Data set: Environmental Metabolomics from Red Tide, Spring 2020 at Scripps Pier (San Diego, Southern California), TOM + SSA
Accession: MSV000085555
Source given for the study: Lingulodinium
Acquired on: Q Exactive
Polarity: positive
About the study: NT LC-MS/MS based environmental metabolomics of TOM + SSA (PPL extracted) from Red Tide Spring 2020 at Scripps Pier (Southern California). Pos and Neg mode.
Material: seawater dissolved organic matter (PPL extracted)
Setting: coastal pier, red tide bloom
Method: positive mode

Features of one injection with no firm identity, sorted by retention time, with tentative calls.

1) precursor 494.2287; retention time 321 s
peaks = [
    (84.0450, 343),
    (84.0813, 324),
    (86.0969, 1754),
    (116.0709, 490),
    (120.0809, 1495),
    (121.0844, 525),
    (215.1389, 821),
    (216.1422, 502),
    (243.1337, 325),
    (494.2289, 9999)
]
Fragments with one fitting formula: 116.0709 C5H10NO2+, 86.0969 C5H12N+, 84.0813 C5H10N+, 84.0450 C4H6NO+.

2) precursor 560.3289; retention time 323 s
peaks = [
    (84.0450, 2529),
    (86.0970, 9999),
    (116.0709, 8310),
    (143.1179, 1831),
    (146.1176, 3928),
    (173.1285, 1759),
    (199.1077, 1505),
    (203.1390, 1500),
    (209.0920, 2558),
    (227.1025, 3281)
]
Candidate ion formulas, none certain: C25H46N5O9+ 0.45. Fragments with one fitting formula: 173.1285 C8H17N2O2+, 146.1176 C7H16NO2+, 143.1179 C7H15N2O+, 116.0709 C5H10NO2+, 86.0970 C5H12N+, 84.0450 C4H6NO+.

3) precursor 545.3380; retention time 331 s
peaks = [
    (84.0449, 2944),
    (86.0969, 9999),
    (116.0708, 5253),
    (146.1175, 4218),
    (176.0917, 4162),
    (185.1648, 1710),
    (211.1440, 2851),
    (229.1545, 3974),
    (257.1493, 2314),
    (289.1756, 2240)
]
Ion formula probably C25H46N5O8+. What was isolated is the M+1 isotope of that ion. Confidence 0.51.

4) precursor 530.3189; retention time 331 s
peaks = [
    (84.0450, 2137, "C4H6NO+"),
    (86.0970, 9999, "C5H12N+"),
    (116.0709, 7280, "C5H10NO2+"),
    (143.1179, 1431, "C7H15N2O+"),
    (146.1176, 3921, "C7H16NO2+"),
    (197.1285, 1503, "C10H17N2O2+"),
    (201.1233, 2193, "C9H17N2O3+"),
    (215.1389, 1409, "C10H19N2O3+"),
    (254.1498, 1732, "C12H20N3O3+"),
    (272.1239, 3430, "C11H18N3O5+")
]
Ion formula probably C24H44N5O8+. This spectrum alone may not be enough to confirm it. Confidence 0.55.

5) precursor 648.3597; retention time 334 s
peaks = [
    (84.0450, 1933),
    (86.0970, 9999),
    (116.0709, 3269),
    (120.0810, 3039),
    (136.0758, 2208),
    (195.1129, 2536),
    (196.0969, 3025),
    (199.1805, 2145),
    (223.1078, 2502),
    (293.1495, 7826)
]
Fragments with one fitting formula: 136.0758 C8H10NO+, 116.0709 C5H10NO2+, 86.0970 C5H12N+.

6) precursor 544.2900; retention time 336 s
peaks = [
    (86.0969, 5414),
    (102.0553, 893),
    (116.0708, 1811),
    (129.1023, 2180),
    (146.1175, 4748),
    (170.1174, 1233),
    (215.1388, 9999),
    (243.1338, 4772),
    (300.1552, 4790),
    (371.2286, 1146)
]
Fragments with one fitting formula: 170.1174 C9H16NO2+, 146.1175 C7H16NO2+, 116.0708 C5H10NO2+, 102.0553 C4H8NO2+, 86.0969 C5H12N+.

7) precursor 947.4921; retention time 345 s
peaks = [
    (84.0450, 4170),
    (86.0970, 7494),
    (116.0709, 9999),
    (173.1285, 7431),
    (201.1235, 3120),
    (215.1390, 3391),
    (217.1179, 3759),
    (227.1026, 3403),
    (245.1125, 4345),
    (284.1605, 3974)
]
Fragments with one fitting formula: 173.1285 C8H17N2O2+, 116.0709 C5H10NO2+, 86.0970 C5H12N+.

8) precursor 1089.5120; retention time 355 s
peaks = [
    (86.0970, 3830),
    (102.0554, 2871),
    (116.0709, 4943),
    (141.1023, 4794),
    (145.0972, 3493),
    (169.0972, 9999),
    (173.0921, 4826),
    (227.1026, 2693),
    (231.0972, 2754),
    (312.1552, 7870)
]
Fragments with one fitting formula: 173.0921 C7H13N2O3+, 169.0972 C8H13N2O2+, 145.0972 C6H13N2O2+, 141.1023 C7H13N2O+, 116.0709 C5H10NO2+, 102.0554 C4H8NO2+, 86.0970 C5H12N+.

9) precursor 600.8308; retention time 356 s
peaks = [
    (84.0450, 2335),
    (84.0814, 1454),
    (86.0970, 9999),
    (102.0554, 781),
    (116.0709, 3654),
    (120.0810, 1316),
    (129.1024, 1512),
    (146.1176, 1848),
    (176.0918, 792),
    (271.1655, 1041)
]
Fragments with one fitting formula: 146.1176 C7H16NO2+, 116.0709 C5H10NO2+, 102.0554 C4H8NO2+, 86.0970 C5H12N+.

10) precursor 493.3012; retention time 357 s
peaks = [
    (86.0970, 9999, "C5H12N+"),
    (116.0709, 2217, "C5H10NO2+"),
    (120.0810, 8202),
    (143.1179, 2583, "C7H15N2O+"),
    (146.1176, 2082, "C7H16NO2+"),
    (173.1286, 1551, "C8H17N2O2+"),
    (180.1019, 2983, "C10H14NO2+"),
    (187.1441, 4484, "C9H19N2O2+"),
    (215.1390, 3708, "C10H19N2O3+"),
    (293.1859, 1816, "C16H25N2O3+")
]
C25H41N4O6+; most likely C25H40N4O6 as [M+H]+. No structure assigned. Confidence 0.79.

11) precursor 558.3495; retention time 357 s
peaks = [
    (86.0970, 9999, "C5H12N+"),
    (116.0709, 6376, "C5H10NO2+"),
    (143.1179, 1936, "C7H15N2O+"),
    (146.1176, 3327, "C7H16NO2+"),
    (173.0922, 2079, "C7H13N2O3+"),
    (201.0870, 4023, "C8H13N2O4+"),
    (215.1391, 3825, "C10H19N2O3+"),
    (277.1546, 2023, "C15H21N2O3+"),
    (300.1555, 2225, "C13H22N3O5+"),
    (314.1710, 4321, "C14H24N3O5+")
]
C26H48N5O8+; most likely C26H47N5O8 as [M+H]+. No structure assigned. Confidence 0.81.

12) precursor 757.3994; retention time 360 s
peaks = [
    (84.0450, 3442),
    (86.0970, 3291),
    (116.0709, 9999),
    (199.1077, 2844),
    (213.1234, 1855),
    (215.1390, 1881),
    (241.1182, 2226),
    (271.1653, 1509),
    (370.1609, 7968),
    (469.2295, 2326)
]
Fragments with one fitting formula: 116.0709 C5H10NO2+, 86.0970 C5H12N+.

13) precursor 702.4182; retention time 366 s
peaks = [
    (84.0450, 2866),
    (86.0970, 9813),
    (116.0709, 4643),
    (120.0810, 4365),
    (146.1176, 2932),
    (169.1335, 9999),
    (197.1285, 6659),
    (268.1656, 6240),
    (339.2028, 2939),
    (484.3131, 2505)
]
Fragments with one fitting formula: 169.1335 C9H17N2O+, 146.1176 C7H16NO2+, 116.0709 C5H10NO2+, 86.0970 C5H12N+.

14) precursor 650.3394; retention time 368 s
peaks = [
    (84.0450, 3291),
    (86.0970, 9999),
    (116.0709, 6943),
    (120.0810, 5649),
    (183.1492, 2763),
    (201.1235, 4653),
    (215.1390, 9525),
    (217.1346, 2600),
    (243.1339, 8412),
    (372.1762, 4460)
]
Fragments with one fitting formula: 116.0709 C5H10NO2+, 86.0970 C5H12N+.

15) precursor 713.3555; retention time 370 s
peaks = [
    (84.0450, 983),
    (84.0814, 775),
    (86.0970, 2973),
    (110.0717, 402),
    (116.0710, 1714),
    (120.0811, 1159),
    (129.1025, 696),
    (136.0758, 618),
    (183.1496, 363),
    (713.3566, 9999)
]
Fragments with one fitting formula: 136.0758 C8H10NO+, 116.0710 C5H10NO2+, 110.0717 C5H8N3+.

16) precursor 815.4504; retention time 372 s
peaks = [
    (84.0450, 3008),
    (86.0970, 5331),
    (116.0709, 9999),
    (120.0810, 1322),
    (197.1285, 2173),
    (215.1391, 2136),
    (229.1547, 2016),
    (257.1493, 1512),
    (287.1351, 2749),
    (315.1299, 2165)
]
Fragments with one fitting formula: 116.0709 C5H10NO2+, 86.0970 C5H12N+.

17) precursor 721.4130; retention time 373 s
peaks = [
    (84.0450, 2129, "C4H6NO+"),
    (86.0970, 3852, "C5H12N+"),
    (116.0709, 9999, "C5H10NO2+"),
    (120.0810, 1195),
    (143.1179, 1230, "C7H15N2O+"),
    (171.1127, 810, "C8H15N2O2+"),
    (197.1285, 806, "C10H17N2O2+"),
    (215.1390, 1299, "C10H19N2O3+"),
    (314.1709, 4206, "C14H24N3O5+"),
    (413.2395, 1356)
]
Ion formula probably C35H57N6O10+. Confidence 0.53.

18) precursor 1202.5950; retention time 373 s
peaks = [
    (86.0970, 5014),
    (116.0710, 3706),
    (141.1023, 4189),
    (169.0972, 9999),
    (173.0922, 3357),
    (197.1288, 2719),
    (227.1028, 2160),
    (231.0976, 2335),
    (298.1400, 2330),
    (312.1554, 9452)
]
Fragments with one fitting formula: 173.0922 C7H13N2O3+, 169.0972 C8H13N2O2+, 141.1023 C7H13N2O+, 116.0710 C5H10NO2+.

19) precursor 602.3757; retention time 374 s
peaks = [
    (84.0450, 1102, "C4H6NO+"),
    (86.0970, 9999, "C5H12N+"),
    (104.0533, 1625),
    (104.0710, 1077, "C4H10NO2+"),
    (116.0709, 2842, "C5H10NO2+"),
    (146.1175, 1588, "C7H16NO2+"),
    (215.1390, 6147, "C10H19N2O3+"),
    (229.1546, 1007, "C11H21N2O3+"),
    (243.1340, 2580, "C11H19N2O4+"),
    (247.1652, 926, "C11H23N2O4+")
]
C28H52N5O9+; most likely C28H51N5O9 as [M+H]+. No structure assigned. Confidence 0.86.

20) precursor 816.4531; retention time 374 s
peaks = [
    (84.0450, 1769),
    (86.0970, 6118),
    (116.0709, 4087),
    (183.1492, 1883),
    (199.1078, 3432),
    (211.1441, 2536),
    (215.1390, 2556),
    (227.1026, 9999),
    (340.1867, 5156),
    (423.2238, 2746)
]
Fragments with one fitting formula: 116.0709 C5H10NO2+, 86.0970 C5H12N+.

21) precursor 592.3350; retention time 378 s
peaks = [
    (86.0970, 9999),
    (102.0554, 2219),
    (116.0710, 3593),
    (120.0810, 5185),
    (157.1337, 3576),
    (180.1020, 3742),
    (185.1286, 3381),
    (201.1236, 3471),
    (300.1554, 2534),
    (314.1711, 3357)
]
Fragments with one fitting formula: 157.1337 C8H17N2O+, 116.0710 C5H10NO2+, 102.0554 C4H8NO2+.

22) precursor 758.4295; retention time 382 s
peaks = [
    (84.0451, 2912, "C4H6NO+"),
    (86.0970, 9999, "C5H12N+"),
    (102.0554, 1793, "C4H8NO2+"),
    (116.0709, 7143, "C5H10NO2+"),
    (120.0811, 1968),
    (173.0922, 1885, "C7H13N2O3+"),
    (201.0872, 3401, "C8H13N2O4+"),
    (201.1234, 2341, "C9H17N2O3+"),
    (215.1391, 2023, "C10H19N2O3+"),
    (258.1086, 1877, "C10H16N3O5+")
]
Ion formula probably C34H60N7O12+. Confidence 0.68.

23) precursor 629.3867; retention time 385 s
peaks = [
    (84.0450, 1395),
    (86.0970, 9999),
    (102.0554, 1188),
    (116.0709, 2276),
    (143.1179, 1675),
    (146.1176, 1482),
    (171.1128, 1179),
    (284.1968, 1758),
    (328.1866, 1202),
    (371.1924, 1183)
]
Candidate ion formulas, none certain: C29H53N6O9+ 0.59. The first would be C29H52N6O9 as [M+H]+. Under C29H53N6O9+: main product ions: 371.1924 C16H27N4O6+, 328.1866 C15H26N3O5+, 284.1968 C14H26N3O3+, 171.1128 C8H15N2O2+, 146.1176 C7H16NO2+, 143.1179 C7H15N2O+, 116.0709 C5H10NO2+, 102.0554 C4H8NO2+, 86.0970 C5H12N+, 84.0450 C4H6NO+.

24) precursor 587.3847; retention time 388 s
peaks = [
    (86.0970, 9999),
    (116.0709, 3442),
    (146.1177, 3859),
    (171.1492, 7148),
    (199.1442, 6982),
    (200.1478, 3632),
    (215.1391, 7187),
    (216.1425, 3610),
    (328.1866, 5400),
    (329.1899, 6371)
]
C28H52N5O8+; most likely C28H51N5O8 as [M+H]+. No structure assigned. Class: Carboxylic acids and derivatives. What was isolated is the M+1 isotope of that ion. Confidence 0.87.

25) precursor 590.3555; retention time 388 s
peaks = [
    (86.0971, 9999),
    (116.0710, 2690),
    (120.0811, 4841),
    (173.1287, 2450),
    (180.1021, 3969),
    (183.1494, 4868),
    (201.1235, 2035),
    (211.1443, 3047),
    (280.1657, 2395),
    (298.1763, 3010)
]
Fragments with one fitting formula: 173.1287 C8H17N2O2+, 116.0710 C5H10NO2+.

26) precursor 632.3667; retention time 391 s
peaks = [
    (84.0450, 2159, "C4H6NO+"),
    (86.0970, 9999, "C5H12N+"),
    (116.0709, 5014, "C5H10NO2+"),
    (120.0810, 2842),
    (185.1649, 3210, "C10H21N2O+"),
    (213.1596, 2976, "C11H21N2O2+"),
    (247.1110, 2023),
    (271.1647, 2186, "C13H23N2O4+"),
    (275.1058, 2076, "C11H19N2O4S+"),
    (277.1548, 2178, "C15H21N2O3+")
]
C29H54N5O8S+; most likely C29H53N5O8S as [M+H]+. No structure assigned. Confidence 0.87.

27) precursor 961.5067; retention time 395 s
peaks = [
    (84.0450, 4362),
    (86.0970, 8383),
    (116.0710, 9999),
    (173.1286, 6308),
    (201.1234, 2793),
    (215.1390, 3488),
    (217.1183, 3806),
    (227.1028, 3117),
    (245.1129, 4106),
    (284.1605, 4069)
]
Fragments with one fitting formula: 173.1286 C8H17N2O2+, 116.0710 C5H10NO2+.

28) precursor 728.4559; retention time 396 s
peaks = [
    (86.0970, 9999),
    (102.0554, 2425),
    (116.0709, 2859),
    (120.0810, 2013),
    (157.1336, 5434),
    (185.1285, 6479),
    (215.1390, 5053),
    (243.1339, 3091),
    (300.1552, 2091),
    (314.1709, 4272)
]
Fragments with one fitting formula: 157.1336 C8H17N2O+, 116.0709 C5H10NO2+, 102.0554 C4H8NO2+, 86.0970 C5H12N+.

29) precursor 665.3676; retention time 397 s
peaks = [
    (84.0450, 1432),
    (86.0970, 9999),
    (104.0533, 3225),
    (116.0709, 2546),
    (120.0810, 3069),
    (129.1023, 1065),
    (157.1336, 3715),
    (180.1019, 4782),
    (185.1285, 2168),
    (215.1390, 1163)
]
Fragments with one fitting formula: 157.1336 C8H17N2O+, 116.0709 C5H10NO2+, 86.0970 C5H12N+.

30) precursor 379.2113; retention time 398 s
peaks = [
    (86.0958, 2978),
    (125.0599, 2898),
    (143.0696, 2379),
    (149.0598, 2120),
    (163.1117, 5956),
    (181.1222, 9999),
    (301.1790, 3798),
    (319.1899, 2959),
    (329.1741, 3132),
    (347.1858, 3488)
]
Precursor loses CH4O to 347.1858, C2H4O2 to 319.1899. Fragments with one fitting formula: 163.1117 C11H15O+, 125.0599 C7H9O2+.

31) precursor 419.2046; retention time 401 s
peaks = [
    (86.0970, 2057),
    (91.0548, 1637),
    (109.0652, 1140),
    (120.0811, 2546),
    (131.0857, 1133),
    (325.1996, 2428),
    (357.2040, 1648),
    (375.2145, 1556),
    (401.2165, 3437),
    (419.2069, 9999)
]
Precursor loses CO2 to 375.2145. Fragments with one fitting formula: 131.0857 C10H11+, 109.0652 C7H9O+, 91.0548 C7H7+, 86.0970 C5H12N+.

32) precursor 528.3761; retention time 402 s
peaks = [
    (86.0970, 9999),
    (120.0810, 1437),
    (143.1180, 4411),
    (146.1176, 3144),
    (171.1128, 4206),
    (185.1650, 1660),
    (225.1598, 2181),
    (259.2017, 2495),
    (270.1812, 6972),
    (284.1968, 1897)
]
Fragments with one fitting formula: 171.1128 C8H15N2O2+, 146.1176 C7H16NO2+, 143.1180 C7H15N2O+, 86.0970 C5H12N+.

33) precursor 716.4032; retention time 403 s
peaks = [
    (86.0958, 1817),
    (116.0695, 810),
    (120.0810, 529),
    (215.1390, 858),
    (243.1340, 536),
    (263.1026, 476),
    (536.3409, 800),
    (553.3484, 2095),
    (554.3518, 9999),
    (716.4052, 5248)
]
Precursor loses C6H10O5 to 554.3518.

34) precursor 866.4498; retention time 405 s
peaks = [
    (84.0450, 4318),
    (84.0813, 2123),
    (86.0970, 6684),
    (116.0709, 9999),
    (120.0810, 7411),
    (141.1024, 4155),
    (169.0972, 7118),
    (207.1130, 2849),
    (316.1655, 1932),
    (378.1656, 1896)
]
Fragments with one fitting formula: 169.0972 C8H13N2O2+, 141.1024 C7H13N2O+, 116.0709 C5H10NO2+, 86.0970 C5H12N+, 84.0813 C5H10N+.
